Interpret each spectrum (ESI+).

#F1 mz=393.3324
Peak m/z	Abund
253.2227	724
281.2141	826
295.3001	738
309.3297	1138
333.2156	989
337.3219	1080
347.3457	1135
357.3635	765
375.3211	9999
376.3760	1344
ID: Unassigned. Retention time: 43.9 min.

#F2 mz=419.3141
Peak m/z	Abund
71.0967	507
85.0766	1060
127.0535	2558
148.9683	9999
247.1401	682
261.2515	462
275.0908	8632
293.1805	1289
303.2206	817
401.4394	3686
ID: The ion is C26H43O4+. A better scan would help confirm this. Some main peaks are unassigned, so the spectrum may be mixed. Retention time: 43.9 min.

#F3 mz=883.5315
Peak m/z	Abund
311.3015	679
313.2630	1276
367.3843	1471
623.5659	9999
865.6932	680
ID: Likely the lipid PI 38:6 (C47H79O13P, [M+H]+). A better scan would help confirm this. (p = 0.88). Retention time: 43.9 min.

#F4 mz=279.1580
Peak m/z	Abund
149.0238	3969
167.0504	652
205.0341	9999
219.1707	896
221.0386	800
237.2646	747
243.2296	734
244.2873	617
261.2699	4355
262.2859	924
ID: Ion formula probably C16H23O4+. Some main peaks are unassigned, so the spectrum may be mixed. Retention time: 43.9 min.

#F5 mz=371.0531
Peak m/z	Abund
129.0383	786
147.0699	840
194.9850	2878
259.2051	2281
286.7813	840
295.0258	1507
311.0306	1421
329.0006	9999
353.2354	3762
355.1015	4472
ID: Likely metal adduct ion. A better scan would help confirm this. (p = 0.75). Retention time: 44.0 min.

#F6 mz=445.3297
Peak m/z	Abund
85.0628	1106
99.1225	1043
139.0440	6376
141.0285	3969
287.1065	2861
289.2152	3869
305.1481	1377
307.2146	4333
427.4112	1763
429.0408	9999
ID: Ion formula probably C28H45O4+. A better scan would help confirm this. Some main peaks are unassigned, so the spectrum may be mixed. Retention time: 44.2 min.

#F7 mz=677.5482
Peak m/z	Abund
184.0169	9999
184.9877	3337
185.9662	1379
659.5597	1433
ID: Likely inorganic or metal-containing ion. A better scan would help confirm this. (p = 0.78). Retention time: 44.3 min.

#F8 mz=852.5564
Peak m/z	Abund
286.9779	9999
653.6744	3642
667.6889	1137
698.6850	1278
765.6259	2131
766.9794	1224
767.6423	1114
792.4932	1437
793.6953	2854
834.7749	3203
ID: Ion formula probably C43H83NO13P+. Another ion of the same compound would help confirm this. Some main peaks are unassigned, so the spectrum may be mixed. Retention time: 44.3 min.

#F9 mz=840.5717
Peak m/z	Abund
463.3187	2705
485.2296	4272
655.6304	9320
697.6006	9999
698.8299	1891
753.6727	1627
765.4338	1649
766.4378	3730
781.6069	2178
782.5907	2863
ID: Ion formula probably C46H83NO10P+. Retention time: 44.4 min.

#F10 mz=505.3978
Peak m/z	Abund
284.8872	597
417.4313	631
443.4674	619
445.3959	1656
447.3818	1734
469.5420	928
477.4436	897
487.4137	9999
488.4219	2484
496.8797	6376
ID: Ion formula probably C30H53N2O4+. A better scan would help confirm this. Retention time: 44.5 min.

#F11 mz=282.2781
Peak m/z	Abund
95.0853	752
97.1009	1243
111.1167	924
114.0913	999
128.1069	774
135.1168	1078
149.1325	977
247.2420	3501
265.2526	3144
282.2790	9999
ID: A weak lead: FA 18:1 amide, C18H35NO, [M+H]+. (p = 0.61). Retention time: 44.8 min.
Annotated peaks: 95.0853 = C7H11+; 97.1009 = C7H13+; 111.1167 = C8H15+; 114.0913 = C6H12NO+; 128.1069 = C7H14NO+; 135.1168 = C10H15+; 149.1325 = C11H17+; 247.2420 = C18H31+ (H2O + NH3 lost); 265.2526 = C18H33O+ (NH3 lost); 282.2790 = precursor

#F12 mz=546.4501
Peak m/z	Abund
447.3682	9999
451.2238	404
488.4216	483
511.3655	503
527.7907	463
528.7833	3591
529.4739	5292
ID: Ion formula probably C34H60NO4+. (p = 0.55). Retention time: 44.9 min.
Annotated peaks: 447.3682 = C28H49NO3+•

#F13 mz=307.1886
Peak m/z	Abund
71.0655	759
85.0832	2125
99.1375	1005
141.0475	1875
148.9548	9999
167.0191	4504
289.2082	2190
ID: The ion is C18H27O4+. A better scan would help confirm this. Some main peaks are unassigned, so the spectrum may be mixed. Retention time: 45.0 min.

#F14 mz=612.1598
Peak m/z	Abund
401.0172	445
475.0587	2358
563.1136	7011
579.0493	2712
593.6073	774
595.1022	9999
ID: Likely siloxane background ion. A better scan would help confirm this. (p = 0.93). Retention time: 45.2 min.

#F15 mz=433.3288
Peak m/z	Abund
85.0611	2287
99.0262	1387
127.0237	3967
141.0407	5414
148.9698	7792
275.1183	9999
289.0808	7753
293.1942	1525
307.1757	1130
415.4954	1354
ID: Ion formula probably C27H45O4+. A better scan would help confirm this. Some main peaks are unassigned, so the spectrum may be mixed. Retention time: 45.3 min.

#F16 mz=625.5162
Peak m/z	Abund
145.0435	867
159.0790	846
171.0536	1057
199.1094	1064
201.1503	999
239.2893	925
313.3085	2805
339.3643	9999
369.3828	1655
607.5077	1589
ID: The ion is C41H69O4+. A better scan would help confirm this. Retention time: 45.3 min.

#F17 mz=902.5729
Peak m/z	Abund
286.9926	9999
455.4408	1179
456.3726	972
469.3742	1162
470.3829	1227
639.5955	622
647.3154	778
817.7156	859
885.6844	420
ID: Ion formula probably C47H85NO13P+. Another ion of the same compound would help confirm this. Retention time: 45.3 min.

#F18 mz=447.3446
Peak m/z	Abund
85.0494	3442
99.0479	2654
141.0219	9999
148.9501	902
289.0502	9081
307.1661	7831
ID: Ion formula probably C28H47O4+. A better scan would help confirm this. Some main peaks are unassigned, so the spectrum may be mixed. Retention time: 45.4 min.

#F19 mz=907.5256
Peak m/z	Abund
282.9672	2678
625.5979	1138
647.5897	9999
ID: The ion is C47H81NaO13P+. A better scan would help confirm this. Retention time: 45.4 min.

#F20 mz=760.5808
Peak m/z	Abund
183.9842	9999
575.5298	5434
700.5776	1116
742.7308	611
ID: Ion formula probably C42H83NO8P+. A better scan would help confirm this. Some main peaks are unassigned, so the spectrum may be mixed. Retention time: 45.6 min.

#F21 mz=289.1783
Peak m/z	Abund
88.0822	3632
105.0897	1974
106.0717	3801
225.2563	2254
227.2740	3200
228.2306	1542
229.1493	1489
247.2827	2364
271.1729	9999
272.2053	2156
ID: Ion formula probably C18H25O3+. Some main peaks are unassigned, so the spectrum may be mixed. Retention time: 45.6 min.

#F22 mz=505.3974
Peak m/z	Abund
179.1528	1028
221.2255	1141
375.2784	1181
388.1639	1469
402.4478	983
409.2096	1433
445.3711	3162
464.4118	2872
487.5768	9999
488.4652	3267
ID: Ion formula probably C30H53N2O4+. A better scan would help confirm this. Retention time: 45.7 min.

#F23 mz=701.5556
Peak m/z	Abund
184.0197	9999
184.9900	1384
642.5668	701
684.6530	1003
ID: Ion formula probably C39H78N2O6P+. A better scan would help confirm this. Retention time: 45.7 min.

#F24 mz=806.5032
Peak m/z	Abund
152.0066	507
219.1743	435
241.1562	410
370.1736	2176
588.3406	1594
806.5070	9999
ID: Tentatively CC(C)Cc1cc(Cn2c(=O)n(Cc3cc(CC(C)C)c(O)c(C(C)(C)C)c3)c(=O)n(Cc3cc(CC(C)C)c(O)c(C(C)(C)C)c3)c2=O)cc(C(C)(C)C)c1O or a related isomer (C48H69N3O6, [M+Na]+). Likely class: Benzene and substituted derivatives. (p = 0.51). Retention time: 45.7 min.
Candidates for C48H69N3O6 [M+Na]+, with the chance of each: Irganox 3114, CC(C)(C)c1cc(Cn2c(=O)n(Cc3cc(C(C)(C)C)c(O)c(C(C)(C)C)c3)c(=O)n(Cc3cc(C(C)(C)C)c(O)c(C(C)(C)C)c3)c2=O)cc(C(C)(C)C)c1O, p=0.30; CC(C)Cc1cc(Cn2c(=O)n(Cc3cc(CC(C)C)c(O)c(C(C)(C)C)c3)c(=O)n(Cc3cc(CC(C)C)c(O)c(C(C)(C)C)c3)c2=O)cc(C(C)(C)C)c1O, p=0.03; not listed, p=0.67
Annotated peaks: 152.0066 = C3H3N3NaO3+; 219.1743 = C15H23O+; 241.1562 = C15H22NaO+; 370.1736 = C18H25N3NaO4+; 806.5070 = precursor

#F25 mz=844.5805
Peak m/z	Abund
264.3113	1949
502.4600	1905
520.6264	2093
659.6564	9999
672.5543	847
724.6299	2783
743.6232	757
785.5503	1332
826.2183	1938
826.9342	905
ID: Ion formula probably C49H83NO8P+. Some main peaks are unassigned, so the spectrum may be mixed. Retention time: 45.8 min.

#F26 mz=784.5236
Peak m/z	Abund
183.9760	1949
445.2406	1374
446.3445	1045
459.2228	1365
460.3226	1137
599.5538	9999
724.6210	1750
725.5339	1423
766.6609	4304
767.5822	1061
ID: Ion formula probably C48H70N3O6+. Another ion of the same compound would help confirm this. Some main peaks are unassigned, so the spectrum may be mixed. Retention time: 45.8 min.

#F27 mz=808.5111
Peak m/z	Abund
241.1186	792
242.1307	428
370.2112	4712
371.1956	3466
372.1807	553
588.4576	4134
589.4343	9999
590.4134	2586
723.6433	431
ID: Tentatively Irganox 3114, CC(C)(C)c1cc(Cn2c(=O)n(Cc3cc(C(C)(C)C)c(O)c(C(C)(C)C)c3)c(=O)n(Cc3cc(C(C)(C)C)c(O)c(C(C)(C)C)c3)c2=O)cc(C(C)(C)C)c1O (C48H69N3O6, [M+Na]+). The selected precursor is its M+2 isotope peak. (p = 0.54). Retention time: 45.9 min.

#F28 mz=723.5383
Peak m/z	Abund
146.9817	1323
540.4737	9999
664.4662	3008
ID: A weak lead: SM 34:2;O2, C39H77N2O6P, [M+Na]+. (p = 0.54). Retention time: 45.9 min.
Annotated peaks: 146.9817 = C2H5NaO4P+; 540.4737 = C34H63NNaO2+; 664.4662 = C36H68NNaO6P+ (C3H9N lost)

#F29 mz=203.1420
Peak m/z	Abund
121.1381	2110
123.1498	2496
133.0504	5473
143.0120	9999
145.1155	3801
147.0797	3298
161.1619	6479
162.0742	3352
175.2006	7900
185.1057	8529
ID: Mass differences fit C4H8 to 147.0797. Retention time: 45.9 min.

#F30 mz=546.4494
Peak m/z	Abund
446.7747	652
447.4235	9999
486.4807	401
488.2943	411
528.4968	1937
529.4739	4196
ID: Ion formula probably C34H60NO4+. A better scan would help confirm this. Retention time: 46.0 min.

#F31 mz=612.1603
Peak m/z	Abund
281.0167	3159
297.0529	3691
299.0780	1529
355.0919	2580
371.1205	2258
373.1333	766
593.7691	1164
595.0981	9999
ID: Likely siloxane background ion. A better scan would help confirm this. (p = 0.93). Retention time: 46.2 min.

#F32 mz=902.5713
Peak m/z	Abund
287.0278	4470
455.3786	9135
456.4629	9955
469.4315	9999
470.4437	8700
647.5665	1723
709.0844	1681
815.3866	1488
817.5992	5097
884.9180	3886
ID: Ion formula probably C47H85NO13P+. Another ion of the same compound would help confirm this. Retention time: 46.3 min.

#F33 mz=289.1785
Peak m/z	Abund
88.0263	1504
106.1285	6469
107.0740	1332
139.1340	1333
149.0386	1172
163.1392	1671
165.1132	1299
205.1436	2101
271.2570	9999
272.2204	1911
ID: Ion formula probably C18H25O3+. A better scan would help confirm this. Some main peaks are unassigned, so the spectrum may be mixed. Retention time: 46.6 min.

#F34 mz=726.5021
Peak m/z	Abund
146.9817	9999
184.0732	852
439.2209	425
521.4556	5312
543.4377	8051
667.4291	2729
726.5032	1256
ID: Likely formula C38H74NO8P ([M+Na]+, ion C38H74NNaO8P+). Likely class: Glycerophospholipids. (p = 0.87). Retention time: 46.6 min.
Annotated peaks: 146.9817 = C2H5NaO4P+; 439.2209 = C21H37NaO6P+; 667.4291 = C35H65NaO8P+ (C3H9N lost); 726.5032 = precursor

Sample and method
Organism: Homo sapiens
Instrument: LTQ Orbitrap Velos
Treatment: MERS-CoV delta4b mutant infection
Time: 3 hours
Material: Calu-3 2B4 cells
Method: lipidomics, positive mode
Dataset: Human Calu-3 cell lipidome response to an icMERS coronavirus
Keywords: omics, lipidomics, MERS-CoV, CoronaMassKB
